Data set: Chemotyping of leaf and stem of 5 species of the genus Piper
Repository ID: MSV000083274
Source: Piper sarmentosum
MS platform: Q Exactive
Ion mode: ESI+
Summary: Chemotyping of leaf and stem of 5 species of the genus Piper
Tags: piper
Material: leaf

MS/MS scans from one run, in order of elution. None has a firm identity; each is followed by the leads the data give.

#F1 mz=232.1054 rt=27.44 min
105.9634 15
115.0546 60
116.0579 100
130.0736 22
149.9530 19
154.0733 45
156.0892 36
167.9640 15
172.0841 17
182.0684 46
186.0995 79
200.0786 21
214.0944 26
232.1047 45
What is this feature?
The ion is C14H15O3+. The selected precursor is its M+1 isotope peak.

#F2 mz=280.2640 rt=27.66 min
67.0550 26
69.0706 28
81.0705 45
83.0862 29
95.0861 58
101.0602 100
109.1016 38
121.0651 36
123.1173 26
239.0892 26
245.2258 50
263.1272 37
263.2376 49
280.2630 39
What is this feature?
The ion is C18H34NO+. (p = 0.95).
Annotated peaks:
  280.2630 C18H34NO+ precursor
  263.2376 C18H31O+ loss of NH3
  245.2258 C18H29+ loss of H2O + NH3
  123.1173 C9H15+ loss of C9H19NO
  121.0651 C8H9O+ loss of C10H25N
  109.1016 C8H13+ loss of C10H21NO
  95.0861 C7H11+ loss of C11H23NO
  83.0862 C6H11+ loss of C12H23NO
  81.0705 C6H9+ loss of C12H25NO
  69.0706 C5H9+
  67.0550 C5H7+

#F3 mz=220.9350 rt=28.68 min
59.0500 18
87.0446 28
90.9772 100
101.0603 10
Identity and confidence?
Unknown.

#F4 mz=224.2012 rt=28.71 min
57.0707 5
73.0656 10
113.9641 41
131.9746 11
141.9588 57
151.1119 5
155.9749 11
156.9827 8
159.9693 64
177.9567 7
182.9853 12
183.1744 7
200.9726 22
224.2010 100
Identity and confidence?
The ion is C14H26NO+. Much of the strong signal is not assigned to this ion.

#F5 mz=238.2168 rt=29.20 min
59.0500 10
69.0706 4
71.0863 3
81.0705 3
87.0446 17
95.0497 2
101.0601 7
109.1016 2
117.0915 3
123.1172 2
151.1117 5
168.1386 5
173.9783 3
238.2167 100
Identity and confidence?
Tentative composition C15H28NO+. (p = 0.58).
Annotated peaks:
  238.2167 C15H28NO+ precursor
  168.1386 C10H18NO+ loss of C5H10
  151.1117 C10H15O+ loss of C5H13N
  123.1172 C9H15+ loss of C6H13NO
  109.1016 C8H13+ loss of C7H15NO
  95.0497 C6H7O+ loss of C9H21N
  81.0705 C6H9+ loss of C9H19NO
  71.0863 C5H11+ loss of C10H17NO
  69.0706 C5H9+ loss of C10H19NO
  59.0500 C3H7O+ loss of C12H21N

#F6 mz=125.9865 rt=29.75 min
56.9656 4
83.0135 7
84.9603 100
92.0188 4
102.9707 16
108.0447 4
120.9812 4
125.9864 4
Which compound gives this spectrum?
Likely calcium adduct ion: CaC3H4NO2+. (p = 0.65)

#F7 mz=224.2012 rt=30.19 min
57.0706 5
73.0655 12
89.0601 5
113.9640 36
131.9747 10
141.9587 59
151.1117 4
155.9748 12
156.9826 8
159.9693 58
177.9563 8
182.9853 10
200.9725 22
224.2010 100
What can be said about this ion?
The ion is C14H26NO+. Much of the strong signal is not assigned to this ion.

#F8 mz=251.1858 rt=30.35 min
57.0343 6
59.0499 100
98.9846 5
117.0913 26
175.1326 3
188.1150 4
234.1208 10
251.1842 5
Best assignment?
Tentatively Tetrapropylene glycol, CC(O)COC(C)COC(C)COC(C)CO or a related isomer (C12H26O5, [M+H]+). (p = 0.52).
Annotated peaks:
  251.1842 C12H27O5+ precursor
  117.0913 C6H13O2+ loss of C6H14O3
  59.0499 C3H7O+ loss of C9H20O4
  57.0343 C3H5O+ loss of C9H22O4
Possible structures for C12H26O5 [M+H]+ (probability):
  Tetrapropylene glycol, CC(O)COC(C)COC(C)COC(C)CO: 0.47
  CC(O)COCC(C)OC(C)COCC(C)O: 0.07
  1-[2-[2-(2-hydroxypropoxy)propoxy]propoxy]propan-2-ol, CC(O)COCC(C)OCC(C)OCC(C)O: 0.06
  3-[3-[3-(3-hydroxypropoxy)propoxy]propoxy]propan-1-ol, OCCCOCCCOCCCOCCCO: 0.04
  something else: 0.36

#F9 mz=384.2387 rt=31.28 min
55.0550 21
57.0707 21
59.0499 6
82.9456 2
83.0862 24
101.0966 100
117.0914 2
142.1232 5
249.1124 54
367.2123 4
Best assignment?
[M+NH4]+ of C20H30O6; best candidate, uncertain: Bis(2-butoxyethyl) phthalate, CCCCOCCOC(=O)c1ccccc1C(=O)OCCOCCCC. (p = 0.69).
Annotated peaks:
  101.0966 C6H13O+
  83.0862 C6H11+
  59.0499 C3H7O+
  57.0707 C4H9+
  55.0550 C4H7+
Possible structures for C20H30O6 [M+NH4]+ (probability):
  Bis(2-butoxyethyl) phthalate, CCCCOCCOC(=O)c1ccccc1C(=O)OCCOCCCC: 0.69
  bis(2-butoxyethyl) benzene-1,4-dicarboxylate, CCCCOCCOC(=O)c1ccc(C(=O)OCCOCCCC)cc1: 0.04
  something else: 0.27

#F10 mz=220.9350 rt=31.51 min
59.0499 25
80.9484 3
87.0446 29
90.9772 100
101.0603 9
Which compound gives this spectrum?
Unassigned.

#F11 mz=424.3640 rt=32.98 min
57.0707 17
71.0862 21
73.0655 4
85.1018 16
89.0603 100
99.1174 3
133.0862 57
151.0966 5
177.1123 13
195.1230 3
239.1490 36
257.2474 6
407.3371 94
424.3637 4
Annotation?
[M+NH4]+ of C22H46O6; probably Laureth-5, CCCCCCCCCCCCOCCOCCOCCOCCOCCO or a near isomer. (p = 0.75).
Annotated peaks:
  424.3637 C22H50NO6+ precursor
  407.3371 C22H47O6+ loss of NH3
  239.1490 C10H23O6+ loss of C12H27N
  151.0966 C6H15O4+
  85.1018 C6H13+
  71.0862 C5H11+
  57.0707 C4H9+
Possible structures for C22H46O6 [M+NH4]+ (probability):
  Laureth-5, CCCCCCCCCCCCOCCOCCOCCOCCOCCO: 0.75
  something else: 0.25

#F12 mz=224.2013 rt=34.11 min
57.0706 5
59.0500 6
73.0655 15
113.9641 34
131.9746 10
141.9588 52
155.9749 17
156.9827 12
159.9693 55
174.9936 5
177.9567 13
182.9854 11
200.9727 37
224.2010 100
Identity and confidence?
The ion is C14H26NO+. Much of the strong signal is not assigned to this ion.

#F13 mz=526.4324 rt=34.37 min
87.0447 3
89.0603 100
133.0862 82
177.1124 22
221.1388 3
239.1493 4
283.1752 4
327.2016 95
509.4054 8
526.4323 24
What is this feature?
Likely formula C27H56O8 ([M+NH4]+, ion C27H60NO8+). Class: Organooxygen compounds. (p = 0.90).
Annotated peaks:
  526.4323 C27H60NO8+ precursor
  509.4054 C27H57O8+ loss of NH3
  327.2016 C14H31O8+ loss of C13H29N

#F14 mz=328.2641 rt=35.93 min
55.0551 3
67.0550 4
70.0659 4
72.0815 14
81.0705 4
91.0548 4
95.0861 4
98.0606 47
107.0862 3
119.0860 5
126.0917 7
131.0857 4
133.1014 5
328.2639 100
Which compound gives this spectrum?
A weak lead: FA 18:5 amide of pyrrolidine, C22H33NO, [M+H]+. (p = 0.70).
Annotated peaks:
  328.2639 C22H34NO+ precursor
  133.1014 C10H13+ loss of C12H21NO
  131.0857 C10H11+ loss of C12H23NO
  126.0917 C7H12NO+
  119.0860 C9H11+
  107.0862 C8H11+
  98.0606 C5H8NO+
  95.0861 C7H11+
  91.0548 C7H7+
  81.0705 C6H9+
  72.0815 C4H10N+
  70.0659 C4H8N+
  67.0550 C5H7+
  55.0551 C4H7+

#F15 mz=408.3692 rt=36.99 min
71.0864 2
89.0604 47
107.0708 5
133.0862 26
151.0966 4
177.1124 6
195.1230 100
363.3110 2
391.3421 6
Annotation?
Likely formula C22H46O5 ([M+NH4]+, ion C22H50NO5+). (p = 0.84).
Annotated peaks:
  391.3421 C22H47O5+ loss of NH3
  195.1230 C8H19O5+
  151.0966 C6H15O4+
  107.0708 C4H11O3+
Possible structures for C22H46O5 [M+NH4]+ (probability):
  2-[2-[2-(2-tetradecoxyethoxy)ethoxy]ethoxy]ethanol, CCCCCCCCCCCCCCOCCOCCOCCOCCO: 0.30
  CCCCCCCCCCCCC(C)OCCOCCOCCOCCO (in silico): 0.03
  something else: 0.67

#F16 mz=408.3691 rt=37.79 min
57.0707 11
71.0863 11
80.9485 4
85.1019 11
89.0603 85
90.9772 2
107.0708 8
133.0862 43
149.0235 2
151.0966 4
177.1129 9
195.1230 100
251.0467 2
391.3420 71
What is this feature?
Tentatively 2-[2-[2-(2-tetradecoxyethoxy)ethoxy]ethoxy]ethanol, CCCCCCCCCCCCCCOCCOCCOCCOCCO or a related isomer (C22H46O5, [M+NH4]+). (p = 0.69).
Annotated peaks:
  391.3420 C22H47O5+ loss of NH3
  195.1230 C8H19O5+
  151.0966 C6H15O4+
  107.0708 C4H11O3+
  85.1019 C6H13+
  71.0863 C5H11+
  57.0707 C4H9+
Possible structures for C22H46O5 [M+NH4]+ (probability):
  2-[2-[2-(2-tetradecoxyethoxy)ethoxy]ethoxy]ethanol, CCCCCCCCCCCCCCOCCOCCOCCOCCO: 0.69
  something else: 0.31

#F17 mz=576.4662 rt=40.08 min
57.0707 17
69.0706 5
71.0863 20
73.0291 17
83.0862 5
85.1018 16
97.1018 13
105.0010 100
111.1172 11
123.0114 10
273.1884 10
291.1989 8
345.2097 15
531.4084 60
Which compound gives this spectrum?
Likely formula C32H62O5S ([M+NH4]+, ion C32H66NO5S+). Class: Carboxylic acids and derivatives. (p = 0.90).
Annotated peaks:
  531.4084 C30H59O5S+ loss of C2H7N
  291.1989 C15H31O3S+
  273.1884 C15H29O2S+
  123.0114 C3H7O3S+
  111.1172 C8H15+
  105.0010 C3H5O2S+
  97.1018 C7H13+
  85.1018 C6H13+
  83.0862 C6H11+
  73.0291 C3H5O2+
  71.0863 C5H11+
  69.0706 C5H9+
  57.0707 C4H9+
Possible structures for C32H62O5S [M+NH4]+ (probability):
  CCCCCCCCCCCCCCOC(=O)CCS(=O)CCC(=O)OCCCCCCCCCCCC (in silico): 0.20
  something else: 0.80

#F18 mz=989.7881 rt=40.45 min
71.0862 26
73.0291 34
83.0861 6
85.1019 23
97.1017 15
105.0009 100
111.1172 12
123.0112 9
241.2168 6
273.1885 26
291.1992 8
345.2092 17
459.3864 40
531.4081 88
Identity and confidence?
Small ions: 111.1172 C8H15+, 97.1017 C7H13+, 83.0861 C6H11+.

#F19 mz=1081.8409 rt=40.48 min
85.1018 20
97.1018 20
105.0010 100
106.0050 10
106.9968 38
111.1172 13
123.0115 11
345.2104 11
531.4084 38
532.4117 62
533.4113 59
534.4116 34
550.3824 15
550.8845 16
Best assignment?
Small ions: 111.1172 C8H15+, 97.1018 C7H13+.

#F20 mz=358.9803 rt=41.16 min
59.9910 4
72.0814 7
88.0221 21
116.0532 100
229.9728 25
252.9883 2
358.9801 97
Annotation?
Likely aluminium adduct ion: AlC15H8O7S+. (p = 0.62)

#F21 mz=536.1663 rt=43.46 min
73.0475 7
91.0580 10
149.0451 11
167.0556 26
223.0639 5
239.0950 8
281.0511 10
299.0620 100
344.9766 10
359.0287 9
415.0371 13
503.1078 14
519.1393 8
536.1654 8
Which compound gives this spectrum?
Reads as siloxane background ion. (p = 0.95)

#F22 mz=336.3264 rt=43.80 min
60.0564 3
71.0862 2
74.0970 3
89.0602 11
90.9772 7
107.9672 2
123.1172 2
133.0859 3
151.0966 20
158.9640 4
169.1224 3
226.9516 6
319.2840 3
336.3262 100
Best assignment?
Tentative composition C22H42NO+. The call may need more than this one scan.

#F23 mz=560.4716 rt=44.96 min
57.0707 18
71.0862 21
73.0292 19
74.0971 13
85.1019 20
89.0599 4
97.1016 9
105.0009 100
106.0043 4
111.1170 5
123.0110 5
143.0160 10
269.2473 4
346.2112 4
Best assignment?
Likely formula C32H62O4S ([M+NH4]+, ion C32H66NO4S+). (p = 0.77).
Annotated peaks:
  269.2473 C17H33O2+
  143.0160 C6H7O2S+
  123.0110 C3H7O3S+
  111.1170 C8H15+
  105.0009 C3H5O2S+
  97.1016 C7H13+
  85.1019 C6H13+
  73.0292 C3H5O2+
  71.0862 C5H11+
  57.0707 C4H9+
Possible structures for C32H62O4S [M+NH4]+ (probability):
  dodecyl 3-(3-oxo-3-tetradecoxypropyl)sulfanylpropanoate, CCCCCCCCCCCCCCOC(=O)CCSCCC(=O)OCCCCCCCCCCCC: 0.18
  tridecyl 3-(3-oxo-3-tridecoxypropyl)sulfanylpropanoate, CCCCCCCCCCCCCOC(=O)CCSCCC(=O)OCCCCCCCCCCCCC: 0.13
  CC(C)CCCCCCCCCCOC(=O)CCSCCC(=O)OCCCCCCCCCCC(C)C: 0.07
  something else: 0.62
